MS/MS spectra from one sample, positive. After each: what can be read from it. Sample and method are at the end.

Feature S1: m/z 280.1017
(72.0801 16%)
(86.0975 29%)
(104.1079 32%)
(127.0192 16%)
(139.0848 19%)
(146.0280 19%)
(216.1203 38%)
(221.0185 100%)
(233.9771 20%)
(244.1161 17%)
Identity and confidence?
Fragments with one fitting formula: 104.1079 C5H14NO+, 86.0975 C5H12N+, 72.0801 C4H10N+. Possible markers: 104.1079 (choline), 86.0975 (leucine or isoleucine immonium). No formula scored well. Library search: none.

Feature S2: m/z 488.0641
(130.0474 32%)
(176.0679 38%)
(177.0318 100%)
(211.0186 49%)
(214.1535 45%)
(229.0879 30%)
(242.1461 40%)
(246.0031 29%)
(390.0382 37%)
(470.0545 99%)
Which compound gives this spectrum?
Neutral losses: H2O to 470.0545. Formula candidates: C22H23BrN3O3S+ (90% of fragment height). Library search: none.

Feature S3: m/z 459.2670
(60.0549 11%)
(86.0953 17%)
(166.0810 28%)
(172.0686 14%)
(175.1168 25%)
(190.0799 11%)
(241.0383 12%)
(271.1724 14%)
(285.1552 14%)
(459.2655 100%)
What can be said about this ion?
Fragments with one fitting formula: 86.0953 C5H12N+. Possible markers: 86.0953 (leucine or isoleucine immonium). No formula scored well. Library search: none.

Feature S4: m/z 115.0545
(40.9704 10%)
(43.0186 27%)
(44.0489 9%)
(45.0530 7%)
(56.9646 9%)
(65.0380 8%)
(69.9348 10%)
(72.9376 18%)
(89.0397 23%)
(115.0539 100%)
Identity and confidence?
Tentative composition C9H7+. The call may need more than this one scan.

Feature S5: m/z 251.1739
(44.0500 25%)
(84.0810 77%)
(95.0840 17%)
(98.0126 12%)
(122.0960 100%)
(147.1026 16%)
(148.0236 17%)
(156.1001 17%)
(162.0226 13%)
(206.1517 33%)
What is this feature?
Neutral losses: CH3NO to 206.1517. Fragments with one fitting formula: 122.0960 C8H12N+, 84.0810 C5H10N+, 44.0500 C2H6N+. Possible markers: 84.0810 (lysine or pipecolate immonium). No formula scored well. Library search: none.

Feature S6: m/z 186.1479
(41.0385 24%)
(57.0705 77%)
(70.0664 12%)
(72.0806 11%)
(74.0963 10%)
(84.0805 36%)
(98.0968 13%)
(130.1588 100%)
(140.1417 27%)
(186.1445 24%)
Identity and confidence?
Neutral losses: CH2O2 to 140.1417. Fragments with one fitting formula: 130.1588 C8H20N+, 98.0968 C6H12N+, 84.0805 C5H10N+, 74.0963 C4H12N+, 72.0806 C4H10N+, 57.0705 C4H9+, 41.0385 C3H5+. Possible markers: 84.0805 (lysine or pipecolate immonium). Formula candidates: C10H20NO2+ (67% of fragment height). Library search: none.

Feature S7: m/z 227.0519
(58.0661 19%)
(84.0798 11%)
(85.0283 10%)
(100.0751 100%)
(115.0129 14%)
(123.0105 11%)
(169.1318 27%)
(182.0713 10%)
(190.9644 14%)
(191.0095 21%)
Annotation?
Fragments with one fitting formula: 85.0283 C4H5O2+. Formula candidates: C6H15N2O3S2+ (51% of fragment height). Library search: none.

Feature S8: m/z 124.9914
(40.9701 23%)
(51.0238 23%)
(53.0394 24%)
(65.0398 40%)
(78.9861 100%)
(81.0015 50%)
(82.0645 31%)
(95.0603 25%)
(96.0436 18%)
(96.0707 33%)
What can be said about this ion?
Neutral losses: CO2 to 81.0015, CH2O2 to 78.9861. No formula scored well. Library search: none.

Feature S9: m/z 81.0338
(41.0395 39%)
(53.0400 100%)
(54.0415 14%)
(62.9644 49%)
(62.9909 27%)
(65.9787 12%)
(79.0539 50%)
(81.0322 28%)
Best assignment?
Fragments with one fitting formula: 41.0395 C3H5+. No formula scored well. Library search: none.

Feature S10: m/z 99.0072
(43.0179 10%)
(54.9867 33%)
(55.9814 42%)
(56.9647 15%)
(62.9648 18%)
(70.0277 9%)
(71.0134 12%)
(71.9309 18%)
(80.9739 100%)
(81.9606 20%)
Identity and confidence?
Reads as inorganic or metal-containing ion. Confidence 0.80.

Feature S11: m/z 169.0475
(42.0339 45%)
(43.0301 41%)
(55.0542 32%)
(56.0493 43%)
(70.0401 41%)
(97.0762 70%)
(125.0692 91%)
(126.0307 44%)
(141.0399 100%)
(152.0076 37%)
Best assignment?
Fragments with one fitting formula: 55.0542 C4H7+. No formula scored well. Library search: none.

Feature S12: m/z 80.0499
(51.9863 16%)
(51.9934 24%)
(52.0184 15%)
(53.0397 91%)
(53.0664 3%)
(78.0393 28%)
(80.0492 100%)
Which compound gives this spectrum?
[M+H]+ of C5H5N; a weak lead is Pyridine, c1ccncc1 or something close to it. A better scan would help confirm this. Confidence 0.62.
Possible structures for C5H5N [M+H]+ (probability): Pyridine, c1ccncc1, p=0.33 | 2-ethenylazete, C=CC1=CC=N1, p=0.08 | azafulvene, C=C1C=CC=N1, p=0.04 | not listed, p=0.55
Fragment ions: 52.0184 C3H2N+ loss of C2H4 | 53.0397 C4H5+ loss of HCN | 80.0492 C5H6N+ (precursor)

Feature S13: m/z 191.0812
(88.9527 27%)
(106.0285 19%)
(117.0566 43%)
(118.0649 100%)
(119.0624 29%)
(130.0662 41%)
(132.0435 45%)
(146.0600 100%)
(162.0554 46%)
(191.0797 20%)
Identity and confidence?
Likely formula C10H10N2O2 ([M+H]+, ion C10H11N2O2+). Confidence 0.87.
Possible structures for C10H10N2O2 [M+H]+ (probability): 3-methyl-3,4-dihydro-1H-1,4-benzodiazepine-2,5-dione, CC1NC(=O)c2ccccc2NC1=O, p=0.12 | not listed, p=0.88
Fragment ions: 106.0285 C6H4NO+ loss of C4H7NO | 117.0566 C8H7N+• | 118.0649 C8H8N+ loss of C2H3NO2 | 132.0435 C8H6NO+ loss of C2H5NO | 146.0600 C9H8NO+ loss of CH3NO | 162.0554 C9H8NO2+ loss of CH3N | 191.0797 C10H11N2O2+ (precursor)

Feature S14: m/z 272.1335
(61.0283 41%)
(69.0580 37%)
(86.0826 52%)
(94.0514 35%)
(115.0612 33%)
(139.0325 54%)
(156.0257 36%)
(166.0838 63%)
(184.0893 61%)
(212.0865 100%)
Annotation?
Fragments with one fitting formula: 61.0283 C2H5O2+. No formula scored well. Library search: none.

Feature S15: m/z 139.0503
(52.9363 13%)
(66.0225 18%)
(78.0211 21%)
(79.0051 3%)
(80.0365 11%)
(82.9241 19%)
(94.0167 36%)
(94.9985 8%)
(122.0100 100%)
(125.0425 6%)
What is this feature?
Likely formula C6H6N2O2 ([M+H]+, ion C6H7N2O2+).

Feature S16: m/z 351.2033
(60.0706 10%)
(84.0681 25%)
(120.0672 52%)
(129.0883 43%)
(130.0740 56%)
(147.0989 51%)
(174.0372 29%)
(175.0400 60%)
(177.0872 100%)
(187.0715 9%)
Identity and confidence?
Formula candidates: C17H27N4O4+ (65% of fragment height). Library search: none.

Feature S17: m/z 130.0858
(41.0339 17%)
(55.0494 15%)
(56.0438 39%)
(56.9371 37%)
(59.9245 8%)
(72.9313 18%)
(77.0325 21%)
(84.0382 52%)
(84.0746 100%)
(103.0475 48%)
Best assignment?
Tentative composition C6H12NO2+. Much of the strong signal is not assigned to this ion.

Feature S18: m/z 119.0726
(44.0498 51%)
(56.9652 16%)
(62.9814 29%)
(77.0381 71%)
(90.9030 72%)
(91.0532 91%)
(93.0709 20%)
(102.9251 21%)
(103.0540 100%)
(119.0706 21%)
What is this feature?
Fragments with one fitting formula: 103.0540 C8H7+, 77.0381 C6H5+, 44.0498 C2H6N+. No formula scored well. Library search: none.

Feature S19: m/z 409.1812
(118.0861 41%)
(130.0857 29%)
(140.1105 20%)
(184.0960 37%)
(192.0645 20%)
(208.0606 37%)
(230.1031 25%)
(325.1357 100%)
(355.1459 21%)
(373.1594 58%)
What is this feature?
Neutral losses: 2 H2O to 373.1594. Fragments with one fitting formula: 118.0861 C5H12NO2+. No formula scored well. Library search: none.

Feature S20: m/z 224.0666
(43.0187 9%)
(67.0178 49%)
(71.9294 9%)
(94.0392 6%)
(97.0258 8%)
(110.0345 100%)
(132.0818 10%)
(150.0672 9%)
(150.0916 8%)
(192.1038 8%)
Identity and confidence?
Tentative composition C9H10N3O4+. Confidence 0.59.
Fragment ions: 43.0187 C2H3O+ loss of C7H7N3O3 | 67.0178 C4H3O+ loss of C5H7N3O3 | 94.0392 C4H4N3+ loss of C5H6O4 | 110.0345 C4H4N3O+ loss of C5H6O3

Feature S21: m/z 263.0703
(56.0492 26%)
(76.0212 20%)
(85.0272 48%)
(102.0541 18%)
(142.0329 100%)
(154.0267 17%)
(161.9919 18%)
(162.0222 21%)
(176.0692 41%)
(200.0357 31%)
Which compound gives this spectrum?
Fragments with one fitting formula: 102.0541 C4H8NO2+, 56.0492 C3H6N+. No formula scored well. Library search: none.

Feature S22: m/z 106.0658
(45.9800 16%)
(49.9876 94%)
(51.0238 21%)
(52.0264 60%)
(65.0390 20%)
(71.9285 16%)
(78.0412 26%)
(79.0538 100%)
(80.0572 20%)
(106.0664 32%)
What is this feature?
Neutral losses: HCN to 79.0538. Fragments with one fitting formula: 79.0538 C6H7+, 65.0390 C5H5+, 51.0238 C4H3+. No formula scored well. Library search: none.

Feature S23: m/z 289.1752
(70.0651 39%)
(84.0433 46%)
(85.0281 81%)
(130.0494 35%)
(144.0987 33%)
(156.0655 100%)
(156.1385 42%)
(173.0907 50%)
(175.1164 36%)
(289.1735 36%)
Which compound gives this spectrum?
Formula candidates: C13H25N2O5+ (48% of fragment height). Top candidate: [M+H]+ of C13H24N2O5. Assuming C13H25N2O5+: fragment formulas: 173.0907 C7H13N2O3+, 156.1385 C9H18NO+, 156.0655 C7H10NO3+, 130.0494 C5H8NO3+, 85.0281 C4H5O2+, 84.0433 C4H6NO+, 70.0651 C4H8N+. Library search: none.

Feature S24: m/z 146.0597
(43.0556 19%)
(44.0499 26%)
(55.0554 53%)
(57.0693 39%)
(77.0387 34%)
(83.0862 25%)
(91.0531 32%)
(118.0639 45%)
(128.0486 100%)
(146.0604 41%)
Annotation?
Composition C9H8NO+; not identified further.

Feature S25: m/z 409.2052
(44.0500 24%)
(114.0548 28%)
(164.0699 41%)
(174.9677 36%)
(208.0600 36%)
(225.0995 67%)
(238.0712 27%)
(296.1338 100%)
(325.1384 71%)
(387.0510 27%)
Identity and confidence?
Fragments with one fitting formula: 114.0548 C5H8NO2+, 44.0500 C2H6N+. No formula scored well. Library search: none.

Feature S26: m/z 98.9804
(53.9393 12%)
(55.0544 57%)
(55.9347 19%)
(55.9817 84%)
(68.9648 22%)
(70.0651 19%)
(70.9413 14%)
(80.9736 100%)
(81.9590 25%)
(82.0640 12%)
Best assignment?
Reads as inorganic or metal-containing ion. Confidence 0.80.

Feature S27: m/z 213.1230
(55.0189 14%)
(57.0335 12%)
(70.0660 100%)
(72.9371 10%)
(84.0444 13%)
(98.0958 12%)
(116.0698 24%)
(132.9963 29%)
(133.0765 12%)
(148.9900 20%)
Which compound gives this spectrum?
Likely formula C10H16N2O3 ([M+H]+, ion C10H17N2O3+). Class: Carboxylic acids and derivatives. Confidence 0.79.
Fragment ions: 55.0189 C3H3O+ loss of C7H14N2O2 | 57.0335 C3H5O+ loss of C7H12N2O2 | 70.0660 C4H8N+ loss of C6H9NO3 | 84.0444 C4H6NO+ loss of C6H11NO2 | 98.0958 C6H12N+ loss of C4H5NO3 | 116.0698 C5H10NO2+ loss of C5H7NO | 133.0765 C8H9N2+ loss of C2H8O3

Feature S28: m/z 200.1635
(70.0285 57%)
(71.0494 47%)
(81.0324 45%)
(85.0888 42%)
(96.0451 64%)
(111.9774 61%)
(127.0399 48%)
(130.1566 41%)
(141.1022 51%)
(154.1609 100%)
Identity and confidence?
Tentative composition C11H22NO2+. The call may need more than this one scan.

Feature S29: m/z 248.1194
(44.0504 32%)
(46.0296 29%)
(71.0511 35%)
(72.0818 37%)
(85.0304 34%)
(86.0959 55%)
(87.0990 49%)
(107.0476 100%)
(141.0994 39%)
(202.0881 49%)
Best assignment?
Fragments with one fitting formula: 44.0504 C2H6N+. No formula scored well. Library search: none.

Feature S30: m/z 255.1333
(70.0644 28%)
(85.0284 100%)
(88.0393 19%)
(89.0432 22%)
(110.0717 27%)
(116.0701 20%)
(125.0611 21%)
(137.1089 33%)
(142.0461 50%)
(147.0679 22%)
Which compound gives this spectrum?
Fragments with one fitting formula: 116.0701 C5H10NO2+, 88.0393 C3H6NO2+, 85.0284 C4H5O2+, 70.0644 C4H8N+. Possible markers: 70.0644 (proline immonium). No formula scored well. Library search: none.

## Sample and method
Sample origin: Homo sapiens
MS platform: 6545 Q-TOF LC/MS
Data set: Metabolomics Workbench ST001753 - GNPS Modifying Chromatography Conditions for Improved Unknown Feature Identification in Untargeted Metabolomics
